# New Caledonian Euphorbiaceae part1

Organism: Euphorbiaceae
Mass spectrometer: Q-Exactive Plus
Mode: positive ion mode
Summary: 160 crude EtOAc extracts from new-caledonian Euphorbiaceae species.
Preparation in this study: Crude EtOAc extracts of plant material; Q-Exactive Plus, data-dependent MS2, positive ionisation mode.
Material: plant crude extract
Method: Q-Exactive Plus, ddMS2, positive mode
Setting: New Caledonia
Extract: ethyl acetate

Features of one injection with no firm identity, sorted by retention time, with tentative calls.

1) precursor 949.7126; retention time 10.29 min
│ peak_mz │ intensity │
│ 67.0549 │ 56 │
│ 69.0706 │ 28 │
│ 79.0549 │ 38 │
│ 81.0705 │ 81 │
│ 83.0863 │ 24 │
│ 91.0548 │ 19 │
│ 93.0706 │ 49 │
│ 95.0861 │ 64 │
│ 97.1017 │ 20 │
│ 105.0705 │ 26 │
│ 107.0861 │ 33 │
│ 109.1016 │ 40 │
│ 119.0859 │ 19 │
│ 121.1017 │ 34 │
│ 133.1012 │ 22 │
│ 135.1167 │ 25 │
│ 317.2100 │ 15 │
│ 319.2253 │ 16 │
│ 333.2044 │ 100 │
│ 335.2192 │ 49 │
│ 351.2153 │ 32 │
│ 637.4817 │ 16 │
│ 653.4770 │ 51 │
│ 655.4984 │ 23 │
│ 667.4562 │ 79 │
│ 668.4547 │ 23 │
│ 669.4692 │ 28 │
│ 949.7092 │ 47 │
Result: By mass alone: 119.0859 C9H11+, 109.1016 C8H13+, 107.0861 C8H11+, 105.0705 C8H9+, 97.1017 C7H13+, 95.0861 C7H11+, 93.0706 C7H9+, 91.0548 C7H7+, 81.0705 C6H9+, 79.0549 C6H7+, 67.0549 C5H7+.

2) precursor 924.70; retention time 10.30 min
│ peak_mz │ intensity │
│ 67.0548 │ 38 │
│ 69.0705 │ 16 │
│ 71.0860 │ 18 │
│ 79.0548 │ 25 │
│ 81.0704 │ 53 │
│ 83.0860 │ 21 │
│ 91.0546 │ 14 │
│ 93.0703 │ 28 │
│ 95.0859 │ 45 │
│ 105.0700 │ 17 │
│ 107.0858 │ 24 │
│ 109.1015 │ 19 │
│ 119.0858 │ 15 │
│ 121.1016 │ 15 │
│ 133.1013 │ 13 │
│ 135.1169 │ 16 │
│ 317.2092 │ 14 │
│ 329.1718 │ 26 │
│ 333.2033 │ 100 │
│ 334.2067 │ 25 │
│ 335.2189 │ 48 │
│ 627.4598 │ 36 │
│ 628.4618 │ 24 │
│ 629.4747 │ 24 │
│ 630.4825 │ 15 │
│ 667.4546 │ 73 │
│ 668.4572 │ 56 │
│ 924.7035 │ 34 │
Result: Tentative composition C55H96NaO9+.

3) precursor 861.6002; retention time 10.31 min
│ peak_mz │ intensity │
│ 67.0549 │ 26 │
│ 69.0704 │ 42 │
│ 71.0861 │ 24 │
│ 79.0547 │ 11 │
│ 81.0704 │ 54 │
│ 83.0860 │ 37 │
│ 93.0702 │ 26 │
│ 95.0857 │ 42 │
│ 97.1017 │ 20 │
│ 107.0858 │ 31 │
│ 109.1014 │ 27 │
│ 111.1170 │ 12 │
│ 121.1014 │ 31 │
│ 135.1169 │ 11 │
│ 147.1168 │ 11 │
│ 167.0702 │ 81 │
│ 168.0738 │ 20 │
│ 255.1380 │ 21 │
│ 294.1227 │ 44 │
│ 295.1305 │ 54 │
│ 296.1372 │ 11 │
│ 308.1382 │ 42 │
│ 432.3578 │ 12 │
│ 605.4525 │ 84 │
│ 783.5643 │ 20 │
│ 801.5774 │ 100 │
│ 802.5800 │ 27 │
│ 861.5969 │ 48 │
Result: By mass alone: 111.1170 C8H15+, 109.1014 C8H13+, 107.0858 C8H11+, 97.1017 C7H13+, 95.0857 C7H11+, 93.0702 C7H9+, 83.0860 C6H11+, 81.0704 C6H9+, 79.0547 C6H7+, 71.0861 C5H11+, 69.0704 C5H9+, 67.0549 C5H7+.

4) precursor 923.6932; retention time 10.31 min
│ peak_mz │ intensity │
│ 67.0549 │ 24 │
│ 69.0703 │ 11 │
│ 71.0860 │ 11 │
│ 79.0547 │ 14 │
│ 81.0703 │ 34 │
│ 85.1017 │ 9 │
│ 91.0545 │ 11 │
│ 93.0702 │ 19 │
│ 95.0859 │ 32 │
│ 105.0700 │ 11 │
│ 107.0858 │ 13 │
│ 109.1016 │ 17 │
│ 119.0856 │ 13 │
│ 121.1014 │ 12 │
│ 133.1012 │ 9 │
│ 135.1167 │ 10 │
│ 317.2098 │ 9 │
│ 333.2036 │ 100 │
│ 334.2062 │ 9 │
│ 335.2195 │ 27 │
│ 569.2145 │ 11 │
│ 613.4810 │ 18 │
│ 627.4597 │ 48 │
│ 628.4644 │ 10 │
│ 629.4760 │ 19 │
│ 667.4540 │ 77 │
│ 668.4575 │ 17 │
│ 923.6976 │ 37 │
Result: By mass alone: 119.0856 C9H11+, 109.1016 C8H13+, 107.0858 C8H11+, 105.0700 C8H9+, 95.0859 C7H11+, 93.0702 C7H9+, 91.0545 C7H7+, 85.1017 C6H13+, 81.0703 C6H9+, 79.0547 C6H7+, 71.0860 C5H11+, 69.0703 C5H9+, 67.0549 C5H7+.

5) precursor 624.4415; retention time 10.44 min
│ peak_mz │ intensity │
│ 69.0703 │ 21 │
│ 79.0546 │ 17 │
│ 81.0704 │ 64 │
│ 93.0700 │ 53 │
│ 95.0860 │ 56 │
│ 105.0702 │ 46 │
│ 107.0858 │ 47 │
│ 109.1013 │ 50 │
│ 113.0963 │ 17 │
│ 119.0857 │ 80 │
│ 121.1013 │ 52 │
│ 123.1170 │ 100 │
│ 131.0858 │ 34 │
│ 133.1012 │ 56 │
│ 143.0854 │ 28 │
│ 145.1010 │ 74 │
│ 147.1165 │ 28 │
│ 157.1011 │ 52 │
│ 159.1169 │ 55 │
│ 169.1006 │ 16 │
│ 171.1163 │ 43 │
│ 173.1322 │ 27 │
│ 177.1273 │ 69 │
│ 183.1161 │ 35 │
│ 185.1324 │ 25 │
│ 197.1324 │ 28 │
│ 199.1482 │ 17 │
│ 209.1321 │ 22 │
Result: By mass alone: 173.1322 C13H17+, 159.1169 C12H15+, 157.1011 C12H13+, 143.0854 C11H11+, 131.0858 C10H11+, 119.0857 C9H11+, 113.0963 C7H13O+, 109.1013 C8H13+, 107.0858 C8H11+, 105.0702 C8H9+, 95.0860 C7H11+, 93.0700 C7H9+, 81.0704 C6H9+, 79.0546 C6H7+, 69.0703 C5H9+.

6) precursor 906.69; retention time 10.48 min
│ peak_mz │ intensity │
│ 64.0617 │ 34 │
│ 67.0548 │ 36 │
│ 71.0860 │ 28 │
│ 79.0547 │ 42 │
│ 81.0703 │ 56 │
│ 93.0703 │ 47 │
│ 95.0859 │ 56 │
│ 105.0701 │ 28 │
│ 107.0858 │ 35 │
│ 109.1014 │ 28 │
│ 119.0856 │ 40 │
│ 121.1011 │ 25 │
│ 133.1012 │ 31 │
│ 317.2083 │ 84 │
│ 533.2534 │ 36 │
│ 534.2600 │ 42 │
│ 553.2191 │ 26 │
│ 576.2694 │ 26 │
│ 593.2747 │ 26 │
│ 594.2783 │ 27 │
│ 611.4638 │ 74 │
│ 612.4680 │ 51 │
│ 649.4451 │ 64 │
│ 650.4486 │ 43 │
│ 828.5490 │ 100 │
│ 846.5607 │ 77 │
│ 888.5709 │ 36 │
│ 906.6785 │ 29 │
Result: Tentative composition C55H94NaO8+. What was isolated is the M+1 isotope of that ion. (p = 0.78)

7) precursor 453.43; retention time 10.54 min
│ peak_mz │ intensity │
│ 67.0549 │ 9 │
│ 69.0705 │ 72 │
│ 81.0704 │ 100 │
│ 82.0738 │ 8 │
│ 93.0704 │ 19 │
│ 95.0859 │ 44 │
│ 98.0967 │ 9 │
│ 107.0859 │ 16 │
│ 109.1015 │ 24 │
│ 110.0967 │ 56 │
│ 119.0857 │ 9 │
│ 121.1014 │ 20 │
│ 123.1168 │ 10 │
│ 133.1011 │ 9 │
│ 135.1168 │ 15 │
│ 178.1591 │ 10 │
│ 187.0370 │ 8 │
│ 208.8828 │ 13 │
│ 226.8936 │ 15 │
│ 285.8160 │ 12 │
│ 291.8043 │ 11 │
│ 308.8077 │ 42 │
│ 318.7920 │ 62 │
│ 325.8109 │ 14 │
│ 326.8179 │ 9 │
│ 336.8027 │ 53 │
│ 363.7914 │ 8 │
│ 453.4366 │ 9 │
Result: By mass alone: 119.0857 C9H11+, 110.0967 C7H12N+, 109.1015 C8H13+, 107.0859 C8H11+, 98.0967 C6H12N+, 95.0859 C7H11+, 93.0704 C7H9+, 81.0704 C6H9+, 69.0705 C5H9+, 67.0549 C5H7+.

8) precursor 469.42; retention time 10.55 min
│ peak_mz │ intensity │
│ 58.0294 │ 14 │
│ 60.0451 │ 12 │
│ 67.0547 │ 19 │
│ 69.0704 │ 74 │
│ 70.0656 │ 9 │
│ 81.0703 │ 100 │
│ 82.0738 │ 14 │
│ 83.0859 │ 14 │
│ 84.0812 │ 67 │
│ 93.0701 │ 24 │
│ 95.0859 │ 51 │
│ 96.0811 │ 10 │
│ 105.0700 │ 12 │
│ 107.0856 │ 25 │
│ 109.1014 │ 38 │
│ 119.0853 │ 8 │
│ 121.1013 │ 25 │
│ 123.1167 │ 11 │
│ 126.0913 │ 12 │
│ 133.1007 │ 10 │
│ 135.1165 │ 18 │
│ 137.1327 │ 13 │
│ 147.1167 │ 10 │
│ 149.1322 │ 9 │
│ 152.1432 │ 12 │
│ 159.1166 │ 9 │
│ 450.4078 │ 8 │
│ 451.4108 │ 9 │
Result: By mass alone: 159.1166 C12H15+, 152.1432 C10H18N+, 149.1322 C11H17+, 137.1327 C10H17+, 126.0913 C7H12NO+, 119.0853 C9H11+, 109.1014 C8H13+, 107.0856 C8H11+, 105.0700 C8H9+, 96.0811 C6H10N+, 95.0859 C7H11+, 93.0701 C7H9+, 84.0812 C5H10N+, 83.0859 C6H11+, 81.0703 C6H9+, 70.0656 C4H8N+, 69.0704 C5H9+, 67.0547 C5H7+, 58.0294 C2H4NO+.

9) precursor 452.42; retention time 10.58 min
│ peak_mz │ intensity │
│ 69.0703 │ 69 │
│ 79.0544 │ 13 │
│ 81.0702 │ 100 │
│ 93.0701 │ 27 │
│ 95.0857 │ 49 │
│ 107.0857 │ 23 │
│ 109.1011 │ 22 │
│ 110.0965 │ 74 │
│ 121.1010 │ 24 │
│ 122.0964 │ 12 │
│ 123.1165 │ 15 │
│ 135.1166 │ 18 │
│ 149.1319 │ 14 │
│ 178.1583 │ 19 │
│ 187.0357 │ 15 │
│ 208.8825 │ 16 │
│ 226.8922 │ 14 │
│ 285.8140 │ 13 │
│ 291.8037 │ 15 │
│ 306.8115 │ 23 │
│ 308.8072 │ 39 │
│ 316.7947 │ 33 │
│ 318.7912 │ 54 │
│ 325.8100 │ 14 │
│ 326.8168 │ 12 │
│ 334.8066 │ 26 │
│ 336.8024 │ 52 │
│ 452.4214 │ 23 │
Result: By mass alone: 122.0964 C8H12N+, 110.0965 C7H12N+, 109.1011 C8H13+, 107.0857 C8H11+, 95.0857 C7H11+, 93.0701 C7H9+, 81.0702 C6H9+, 79.0544 C6H7+, 69.0703 C5H9+.

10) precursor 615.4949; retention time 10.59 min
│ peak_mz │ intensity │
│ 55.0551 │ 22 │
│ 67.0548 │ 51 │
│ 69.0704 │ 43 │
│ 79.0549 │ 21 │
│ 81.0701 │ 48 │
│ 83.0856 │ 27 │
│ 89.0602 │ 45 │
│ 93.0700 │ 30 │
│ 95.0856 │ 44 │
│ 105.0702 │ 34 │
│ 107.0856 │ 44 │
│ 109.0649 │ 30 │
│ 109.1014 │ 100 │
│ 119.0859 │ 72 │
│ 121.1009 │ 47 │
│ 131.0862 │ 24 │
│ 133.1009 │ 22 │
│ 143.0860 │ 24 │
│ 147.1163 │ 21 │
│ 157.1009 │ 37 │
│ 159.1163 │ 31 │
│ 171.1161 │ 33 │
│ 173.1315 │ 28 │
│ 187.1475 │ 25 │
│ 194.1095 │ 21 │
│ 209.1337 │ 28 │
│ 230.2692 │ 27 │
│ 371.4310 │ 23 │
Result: By mass alone: 157.1009 C12H13+, 143.0860 C11H11+, 131.0862 C10H11+, 119.0859 C9H11+, 109.1014 C8H13+, 109.0649 C7H9O+, 107.0856 C8H11+, 105.0702 C8H9+, 95.0856 C7H11+, 93.0700 C7H9+, 89.0602 C4H9O2+, 83.0856 C6H11+, 81.0701 C6H9+, 79.0549 C6H7+, 69.0704 C5H9+, 67.0548 C5H7+.

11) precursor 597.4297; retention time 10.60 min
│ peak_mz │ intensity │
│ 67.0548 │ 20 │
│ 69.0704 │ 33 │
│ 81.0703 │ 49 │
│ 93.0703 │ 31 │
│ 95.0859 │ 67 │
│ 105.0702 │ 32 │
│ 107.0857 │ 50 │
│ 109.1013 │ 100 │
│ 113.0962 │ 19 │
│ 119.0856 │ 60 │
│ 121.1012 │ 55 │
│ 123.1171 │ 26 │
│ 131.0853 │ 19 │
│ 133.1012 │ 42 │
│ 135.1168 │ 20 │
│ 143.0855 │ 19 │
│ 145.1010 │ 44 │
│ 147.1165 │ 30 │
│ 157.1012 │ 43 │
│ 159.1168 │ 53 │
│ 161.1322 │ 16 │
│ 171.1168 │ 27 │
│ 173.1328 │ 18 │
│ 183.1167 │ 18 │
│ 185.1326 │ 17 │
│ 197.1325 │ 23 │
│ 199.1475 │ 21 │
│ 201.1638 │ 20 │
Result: By mass alone: 173.1328 C13H17+, 171.1168 C13H15+, 161.1322 C12H17+, 159.1168 C12H15+, 157.1012 C12H13+, 143.0855 C11H11+, 131.0853 C10H11+, 119.0856 C9H11+, 113.0962 C7H13O+, 109.1013 C8H13+, 107.0857 C8H11+, 105.0702 C8H9+, 95.0859 C7H11+, 93.0703 C7H9+, 81.0703 C6H9+, 69.0704 C5H9+, 67.0548 C5H7+.

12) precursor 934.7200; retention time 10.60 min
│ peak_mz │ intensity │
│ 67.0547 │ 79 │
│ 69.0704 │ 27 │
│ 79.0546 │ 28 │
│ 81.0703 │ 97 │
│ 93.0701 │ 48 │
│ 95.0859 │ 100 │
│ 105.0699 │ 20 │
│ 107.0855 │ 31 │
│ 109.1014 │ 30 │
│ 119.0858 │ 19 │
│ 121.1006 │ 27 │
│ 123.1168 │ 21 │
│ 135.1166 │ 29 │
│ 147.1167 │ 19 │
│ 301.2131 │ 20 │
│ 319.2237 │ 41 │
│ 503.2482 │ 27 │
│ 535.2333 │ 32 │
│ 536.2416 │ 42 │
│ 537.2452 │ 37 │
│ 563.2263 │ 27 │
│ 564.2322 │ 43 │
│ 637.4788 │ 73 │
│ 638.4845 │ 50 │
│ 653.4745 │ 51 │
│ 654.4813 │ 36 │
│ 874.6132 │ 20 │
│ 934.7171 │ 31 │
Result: By mass alone: 119.0858 C9H11+, 109.1014 C8H13+, 107.0855 C8H11+, 105.0699 C8H9+, 95.0859 C7H11+, 93.0701 C7H9+, 81.0703 C6H9+, 79.0546 C6H7+, 69.0704 C5H9+, 67.0547 C5H7+. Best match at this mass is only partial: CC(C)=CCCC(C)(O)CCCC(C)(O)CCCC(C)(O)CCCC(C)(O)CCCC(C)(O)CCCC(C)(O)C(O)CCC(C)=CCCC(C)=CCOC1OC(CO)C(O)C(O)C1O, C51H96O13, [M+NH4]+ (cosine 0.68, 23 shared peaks).

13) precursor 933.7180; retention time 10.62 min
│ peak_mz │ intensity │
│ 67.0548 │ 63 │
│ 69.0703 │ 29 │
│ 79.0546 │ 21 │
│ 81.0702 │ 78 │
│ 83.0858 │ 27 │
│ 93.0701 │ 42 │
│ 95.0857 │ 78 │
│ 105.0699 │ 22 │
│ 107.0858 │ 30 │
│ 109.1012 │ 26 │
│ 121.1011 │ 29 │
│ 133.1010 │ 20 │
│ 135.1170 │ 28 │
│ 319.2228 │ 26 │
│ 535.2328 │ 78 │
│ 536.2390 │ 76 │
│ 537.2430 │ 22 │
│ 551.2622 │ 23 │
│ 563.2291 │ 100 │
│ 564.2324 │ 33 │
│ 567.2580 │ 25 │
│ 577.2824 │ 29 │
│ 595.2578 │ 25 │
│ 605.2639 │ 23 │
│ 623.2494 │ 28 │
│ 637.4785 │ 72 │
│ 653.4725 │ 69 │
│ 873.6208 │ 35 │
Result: By mass alone: 109.1012 C8H13+, 107.0858 C8H11+, 105.0699 C8H9+, 95.0857 C7H11+, 93.0701 C7H9+, 83.0858 C6H11+, 81.0702 C6H9+, 79.0546 C6H7+, 69.0703 C5H9+, 67.0548 C5H7+.

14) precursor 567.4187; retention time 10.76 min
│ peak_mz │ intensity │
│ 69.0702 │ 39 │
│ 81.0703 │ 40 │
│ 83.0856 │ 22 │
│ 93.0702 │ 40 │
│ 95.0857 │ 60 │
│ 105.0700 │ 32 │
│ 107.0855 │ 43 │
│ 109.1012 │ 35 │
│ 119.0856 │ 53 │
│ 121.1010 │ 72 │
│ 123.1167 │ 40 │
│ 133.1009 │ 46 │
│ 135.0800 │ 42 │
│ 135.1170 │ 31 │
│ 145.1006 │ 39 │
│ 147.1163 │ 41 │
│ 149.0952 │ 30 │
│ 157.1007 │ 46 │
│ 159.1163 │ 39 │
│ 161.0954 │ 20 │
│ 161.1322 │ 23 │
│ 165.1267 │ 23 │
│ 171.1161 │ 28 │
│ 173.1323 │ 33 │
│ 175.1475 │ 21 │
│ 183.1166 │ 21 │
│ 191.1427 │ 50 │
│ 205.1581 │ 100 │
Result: By mass alone: 173.1323 C13H17+, 161.1322 C12H17+, 157.1007 C12H13+, 119.0856 C9H11+, 109.1012 C8H13+, 107.0855 C8H11+, 105.0700 C8H9+, 95.0857 C7H11+, 93.0702 C7H9+, 83.0856 C6H11+, 81.0703 C6H9+, 69.0702 C5H9+.

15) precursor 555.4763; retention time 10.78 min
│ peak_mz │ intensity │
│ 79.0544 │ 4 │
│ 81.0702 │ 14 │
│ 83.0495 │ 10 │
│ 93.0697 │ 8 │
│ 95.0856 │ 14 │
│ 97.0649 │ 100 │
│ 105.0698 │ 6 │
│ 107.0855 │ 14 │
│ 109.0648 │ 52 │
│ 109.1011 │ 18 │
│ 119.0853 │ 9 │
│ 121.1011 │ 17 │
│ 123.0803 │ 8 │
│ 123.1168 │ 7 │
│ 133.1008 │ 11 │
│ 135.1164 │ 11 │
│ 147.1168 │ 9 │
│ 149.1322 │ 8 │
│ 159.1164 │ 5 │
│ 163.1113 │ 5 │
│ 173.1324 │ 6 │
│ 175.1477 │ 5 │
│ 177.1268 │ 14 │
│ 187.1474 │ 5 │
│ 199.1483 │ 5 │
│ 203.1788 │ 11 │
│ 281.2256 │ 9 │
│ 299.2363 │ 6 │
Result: By mass alone: 173.1324 C13H17+, 159.1164 C12H15+, 149.1322 C11H17+, 123.0803 C8H11O+, 119.0853 C9H11+, 109.1011 C8H13+, 109.0648 C7H9O+, 107.0855 C8H11+, 105.0698 C8H9+, 97.0649 C6H9O+, 95.0856 C7H11+, 93.0697 C7H9+, 83.0495 C5H7O+, 81.0702 C6H9+.
